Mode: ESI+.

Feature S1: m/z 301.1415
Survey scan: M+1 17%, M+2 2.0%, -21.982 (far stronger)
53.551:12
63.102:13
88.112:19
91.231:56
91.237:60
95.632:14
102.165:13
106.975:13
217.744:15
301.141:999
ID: The ion is C16H22NaO4+. Another ion of the same compound would help confirm this. RT 17.1 min. Energy setting: 22.5.

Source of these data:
Source: Homo sapiens
Instrument: Thermo Q Exactive Orbitrap
Sample metadata: material: HepG2 cells; treatment: desaturase inhibitor; method: Reversed phase; Acquity CSH C18 (100 x 2.1mm, 1.7um); strain: HepG2; time: 24 h
Dataset: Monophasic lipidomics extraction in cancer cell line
